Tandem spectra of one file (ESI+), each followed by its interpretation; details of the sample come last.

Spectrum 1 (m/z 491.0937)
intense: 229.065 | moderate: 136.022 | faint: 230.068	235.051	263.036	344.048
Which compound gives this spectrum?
Ranked ion formulas (unconfirmed): C22H23N2O7S2+ (score 0.10, explains 100%). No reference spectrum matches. Retention time: 149 s.

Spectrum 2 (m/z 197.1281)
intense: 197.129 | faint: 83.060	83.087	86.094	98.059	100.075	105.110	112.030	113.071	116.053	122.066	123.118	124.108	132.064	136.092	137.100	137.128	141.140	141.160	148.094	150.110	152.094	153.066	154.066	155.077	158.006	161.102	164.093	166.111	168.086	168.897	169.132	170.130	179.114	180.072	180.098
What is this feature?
Ion formula probably C10H17N2O2+. Retention time: 122 s.

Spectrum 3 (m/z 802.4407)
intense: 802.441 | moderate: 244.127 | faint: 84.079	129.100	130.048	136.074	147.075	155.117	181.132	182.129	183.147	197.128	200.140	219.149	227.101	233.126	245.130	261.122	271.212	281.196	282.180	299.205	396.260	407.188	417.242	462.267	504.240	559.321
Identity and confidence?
[M+H]+ of C38H59N9O10; a weak lead is CC(NC(=O)C(N)CCCCN)C(=O)NC(C(=O)N1CCCC1C(=O)NC(Cc1ccc(O)cc1)C(=O)N1CCCC1C(=O)NC(CCC(N)=O)C(=O)O)C(C)C or something close to it. Likely class: Carboxylic acids and derivatives. Retention time: 124 s.
Chance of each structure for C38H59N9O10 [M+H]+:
CC(NC(=O)C(N)CCCCN)C(=O)NC(C(=O)N1CCCC1C(=O)NC(Cc1ccc(O)cc1)C(=O)N1CCCC1C(=O)NC(CCC(N)=O)C(=O)O)C(C)C: 0.56
something else: 0.44
Fragment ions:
84.079 = C5H10N+
155.117 = C8H15N2O+
181.132 = C10H17N2O+
802.441 = C38H60N9O10+ precursor

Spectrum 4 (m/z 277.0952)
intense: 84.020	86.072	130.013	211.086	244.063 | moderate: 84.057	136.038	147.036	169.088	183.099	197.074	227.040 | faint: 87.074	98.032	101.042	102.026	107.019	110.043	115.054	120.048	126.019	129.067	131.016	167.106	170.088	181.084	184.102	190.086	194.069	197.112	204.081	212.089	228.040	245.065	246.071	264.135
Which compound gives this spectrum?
By mass alone: 126.019 C5H4NO3+, 115.054 C9H7+. No confident formula. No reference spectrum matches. Retention time: 141 s.

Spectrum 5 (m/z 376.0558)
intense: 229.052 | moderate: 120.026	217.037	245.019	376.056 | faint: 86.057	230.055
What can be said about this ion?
No confident formula. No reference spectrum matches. Retention time: 153 s.

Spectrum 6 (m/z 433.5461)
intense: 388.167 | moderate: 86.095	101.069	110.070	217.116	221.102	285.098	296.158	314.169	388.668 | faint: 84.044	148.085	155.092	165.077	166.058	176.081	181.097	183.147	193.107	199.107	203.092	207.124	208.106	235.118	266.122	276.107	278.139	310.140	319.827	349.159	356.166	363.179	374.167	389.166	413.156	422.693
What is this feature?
By mass alone: 101.069 C4H9N2O+, 86.095 C5H12N+. Possible markers: 86.095 (leucine or isoleucine immonium). No confident formula. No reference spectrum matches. Retention time: 124 s.

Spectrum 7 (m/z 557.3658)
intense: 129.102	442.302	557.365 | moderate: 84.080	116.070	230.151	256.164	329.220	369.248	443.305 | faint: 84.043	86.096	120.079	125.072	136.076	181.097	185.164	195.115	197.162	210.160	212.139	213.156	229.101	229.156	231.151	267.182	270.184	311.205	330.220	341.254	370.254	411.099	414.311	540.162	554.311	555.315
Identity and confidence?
[M+H]+ of C26H48N6O7; a weak lead is CCC(C)C(NC(=O)C(NC(=O)C(CCCCN)NC(=O)C(N)C(C)O)C(C)C)C(=O)N1CCCC1C(=O)O or something close to it. Retention time: 115 s.
Chance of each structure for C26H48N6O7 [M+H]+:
CCC(C)C(NC(=O)C(NC(=O)C(CCCCN)NC(=O)C(N)C(C)O)C(C)C)C(=O)N1CCCC1C(=O)O: 0.16
something else: 0.84
Fragment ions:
84.043 = C4H6NO+
84.080 = C5H10N+
86.096 = C5H12N+
116.070 = C5H10NO2+
120.079 = C8H10N+
125.072 = C6H9N2O+
129.102 = C6H13N2O+
136.076 = C8H10NO+
181.097 = C9H13N2O2+
185.164 = C10H21N2O+
195.115 = C15H15+
210.160 = C11H20N3O+
212.139 = C10H18N3O2+
256.164 = C12H22N3O3+
270.184 = C18H24NO+
329.220 = C15H29N4O4+
341.254 = C17H33N4O3+
442.302 = C21H40N5O5+
557.365 = C26H49N6O7+ precursor

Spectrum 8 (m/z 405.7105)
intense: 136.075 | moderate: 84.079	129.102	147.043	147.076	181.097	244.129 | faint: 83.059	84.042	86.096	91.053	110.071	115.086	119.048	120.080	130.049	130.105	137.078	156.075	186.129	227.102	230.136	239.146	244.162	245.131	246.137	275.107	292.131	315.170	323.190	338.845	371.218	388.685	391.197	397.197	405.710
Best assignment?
By mass alone: 86.096 C5H12N+, 84.079 C5H10N+. Possible markers: 84.079 (lysine or pipecolate immonium). No confident formula. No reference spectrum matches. Retention time: 122 s.

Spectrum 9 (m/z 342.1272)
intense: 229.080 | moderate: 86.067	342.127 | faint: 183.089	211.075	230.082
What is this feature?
Ranked ion formulas (unconfirmed): C16H19F3N3S+ (score 0.30, explains 87%). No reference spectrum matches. Retention time: 145 s.

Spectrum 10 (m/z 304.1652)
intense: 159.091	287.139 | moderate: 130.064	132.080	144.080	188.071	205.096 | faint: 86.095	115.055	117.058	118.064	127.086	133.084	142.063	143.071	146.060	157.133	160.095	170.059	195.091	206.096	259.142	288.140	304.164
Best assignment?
[M+H]+ of C16H21N3O3; a weak lead is tryptophylvaline, CC(C)C(NC(=O)C(N)Cc1c[nH]c2ccccc12)C(=O)O or something close to it. Retention time: 122 s.
Chance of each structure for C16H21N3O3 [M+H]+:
tryptophylvaline, CC(C)C(NC(=O)C(N)Cc1c[nH]c2ccccc12)C(=O)O: 0.57
Val-trp, CC(C)C(N)C(=O)NC(Cc1c[nH]c2ccccc12)C(=O)O: 0.11
something else: 0.32
Fragment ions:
86.095 = C5H12N+
115.055 = C9H7+
118.064 = C8H8N+
127.086 = C6H11N2O+
130.064 = C9H8N+
132.080 = C9H10N+
143.071 = C7H11O3+
144.080 = C10H10N+
146.060 = C9H8NO+
157.133 = C8H17N2O+
159.091 = C10H11N2+
170.059 = C11H8NO+
188.071 = C11H10NO2+
195.091 = C13H11N2+
205.096 = C11H13N2O2+ (loss of C5H9NO)
259.142 = C15H19N2O2+ (loss of CH3NO)
287.139 = C16H19N2O3+ (loss of NH3)
304.164 = C16H22N3O3+ precursor

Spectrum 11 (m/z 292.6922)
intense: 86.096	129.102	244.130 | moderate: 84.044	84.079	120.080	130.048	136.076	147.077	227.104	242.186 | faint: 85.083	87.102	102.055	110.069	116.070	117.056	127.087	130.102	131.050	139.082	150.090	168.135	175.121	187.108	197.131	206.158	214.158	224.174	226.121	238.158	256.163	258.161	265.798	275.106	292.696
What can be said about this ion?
By mass alone: 86.096 C5H12N+, 84.079 C5H10N+. Possible markers: 86.096 (leucine or isoleucine immonium), 84.079 (lysine or pipecolate immonium). No confident formula. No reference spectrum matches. Retention time: 120 s.

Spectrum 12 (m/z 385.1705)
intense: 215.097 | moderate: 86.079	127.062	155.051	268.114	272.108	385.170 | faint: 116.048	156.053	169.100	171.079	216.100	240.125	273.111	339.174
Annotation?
Ranked ion formulas (unconfirmed): C20H25N4O2S+ (score 0.25, explains 88%). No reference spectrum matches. Retention time: 136 s.

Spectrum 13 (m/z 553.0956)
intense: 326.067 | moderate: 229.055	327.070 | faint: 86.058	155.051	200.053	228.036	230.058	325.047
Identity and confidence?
Ranked ion formulas (unconfirmed): C14H27N4O15P2+ (score 0.12, explains 97%). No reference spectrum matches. Retention time: 152 s.

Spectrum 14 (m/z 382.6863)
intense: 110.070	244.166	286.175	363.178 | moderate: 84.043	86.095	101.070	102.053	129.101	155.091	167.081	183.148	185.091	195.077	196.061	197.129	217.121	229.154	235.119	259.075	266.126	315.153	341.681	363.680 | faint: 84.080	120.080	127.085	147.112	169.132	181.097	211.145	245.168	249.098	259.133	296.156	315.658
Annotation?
By mass alone: 102.053 C4H8NO2+, 101.070 C4H9N2O+, 86.095 C5H12N+, 84.080 C5H10N+. Possible markers: 86.095 (leucine or isoleucine immonium). No confident formula. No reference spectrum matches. Retention time: 115 s.

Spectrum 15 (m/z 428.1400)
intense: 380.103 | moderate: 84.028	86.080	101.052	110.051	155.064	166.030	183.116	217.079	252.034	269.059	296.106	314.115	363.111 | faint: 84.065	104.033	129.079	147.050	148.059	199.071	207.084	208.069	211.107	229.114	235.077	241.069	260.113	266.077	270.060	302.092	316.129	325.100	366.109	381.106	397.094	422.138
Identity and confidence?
Losses from the precursor: CH5N to 397.094. By mass alone: 104.033 C3H6NO3+. No confident formula. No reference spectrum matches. Retention time: 135 s.

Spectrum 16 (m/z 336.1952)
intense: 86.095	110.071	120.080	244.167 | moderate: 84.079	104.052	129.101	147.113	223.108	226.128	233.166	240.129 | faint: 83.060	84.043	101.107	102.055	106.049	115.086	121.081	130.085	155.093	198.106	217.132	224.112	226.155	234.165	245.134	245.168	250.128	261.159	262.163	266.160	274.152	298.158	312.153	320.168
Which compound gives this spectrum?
[M+H]+ of C17H25N3O4; a weak lead is Leu-Phe-Gly, CC(C)CC(N)C(=O)NC(Cc1ccccc1)C(=O)NCC(=O)O or something close to it. Likely class: Polypeptides. A better scan would help confirm this. Retention time: 117 s.
Chance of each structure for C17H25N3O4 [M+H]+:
Leu-Phe-Gly, CC(C)CC(N)C(=O)NC(Cc1ccccc1)C(=O)NCC(=O)O: 0.31
Ile-Phe-Gly, CCC(C)C(N)C(=O)NC(Cc1ccccc1)C(=O)NCC(=O)O: 0.05
something else: 0.64
Fragment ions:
83.060 = C4H7N2+
84.043 = C4H6NO+
84.079 = C5H10N+
86.095 = C5H12N+
101.107 = C5H13N2+
102.055 = C4H8NO2+
106.049 = C3H8NO3+
110.071 = C5H8N3+
115.086 = C5H11N2O+
120.080 = C8H10N+
129.101 = C6H13N2O+
130.085 = C6H12NO2+
147.113 = C6H15N2O2+
217.132 = C13H17N2O+
223.108 = C11H15N2O3+
226.155 = C11H20N3O2+
233.166 = C14H21N2O+
261.159 = C15H21N2O2+ (loss of C2H5NO2)
274.152 = C15H20N3O2+ (loss of C2H6O2)

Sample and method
Source: Escherichia coli
Instrument: maXis 4G
Medium: tryptic soy broth
Extract: solid-phase extraction, methanol eluate
Material: culture supernatant
Project: AMG Bloom Attack
Keywords: bacteria, cultures, bloom
